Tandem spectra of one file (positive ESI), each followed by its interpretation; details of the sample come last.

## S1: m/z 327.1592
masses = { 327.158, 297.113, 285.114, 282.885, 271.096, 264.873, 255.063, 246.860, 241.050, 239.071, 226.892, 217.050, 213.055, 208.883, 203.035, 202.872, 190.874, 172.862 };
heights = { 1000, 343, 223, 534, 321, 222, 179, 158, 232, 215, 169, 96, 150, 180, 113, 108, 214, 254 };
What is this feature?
Likely formula C20H22O4 ([M+H]+, ion C20H23O4+). Retention time: 14.9 min.

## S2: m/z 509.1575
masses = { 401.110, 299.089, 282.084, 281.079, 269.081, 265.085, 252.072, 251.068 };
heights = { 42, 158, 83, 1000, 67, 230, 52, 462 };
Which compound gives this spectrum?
Likely formula C29H26O7 ([M+Na]+, ion C29H26NaO7+). This scan alone may not settle the call. Retention time: 15.0 min.
Fragment ions: 299.089 C15H16NaO5+; 281.079 C15H14NaO4+; 269.081 C16H13O4+; 265.085 C15H14NaO3+; 251.068 C14H12NaO3+

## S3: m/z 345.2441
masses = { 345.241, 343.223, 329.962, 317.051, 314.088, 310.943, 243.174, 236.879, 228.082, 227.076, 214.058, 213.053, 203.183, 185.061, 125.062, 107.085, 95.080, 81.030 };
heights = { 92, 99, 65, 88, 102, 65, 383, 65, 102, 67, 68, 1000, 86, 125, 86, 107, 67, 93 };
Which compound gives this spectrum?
Best ion formula, uncertain: C22H33O3+. This scan alone may not settle the call. Some main peaks are unassigned, so the spectrum may be mixed. Retention time: 15.0 min.

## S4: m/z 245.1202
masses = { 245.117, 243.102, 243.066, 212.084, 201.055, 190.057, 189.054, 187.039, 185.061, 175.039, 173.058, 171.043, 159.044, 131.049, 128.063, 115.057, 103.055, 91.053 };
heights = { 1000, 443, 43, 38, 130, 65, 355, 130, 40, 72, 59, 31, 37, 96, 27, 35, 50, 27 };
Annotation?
Likely formula C15H16O3 ([M+H]+, ion C15H17O3+). Retention time: 15.0 min.
Fragment ions: 245.117 C15H17O3+ (precursor); 201.055 C12H9O3+; 189.054 C11H9O3+; 187.039 C11H7O3+; 185.061 C12H9O2+; 175.039 C10H7O3+; 159.044 C10H7O2+; 131.049 C9H7O+; 103.055 C8H7+

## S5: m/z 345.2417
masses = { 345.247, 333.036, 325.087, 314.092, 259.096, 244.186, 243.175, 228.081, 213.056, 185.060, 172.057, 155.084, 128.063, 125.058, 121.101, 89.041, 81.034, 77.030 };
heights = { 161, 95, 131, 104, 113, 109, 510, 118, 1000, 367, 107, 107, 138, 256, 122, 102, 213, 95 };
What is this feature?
Best ion formula, uncertain: C22H33O3+. This scan alone may not settle the call. Some main peaks are unassigned, so the spectrum may be mixed. Retention time: 15.0 min.

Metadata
Species: Citrus sinensis
Instrument: maXis 4G
Preparation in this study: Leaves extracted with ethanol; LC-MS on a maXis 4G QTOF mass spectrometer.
Extract: ethanol
Method: maXis 4G LC-MS
Material: leaf
Data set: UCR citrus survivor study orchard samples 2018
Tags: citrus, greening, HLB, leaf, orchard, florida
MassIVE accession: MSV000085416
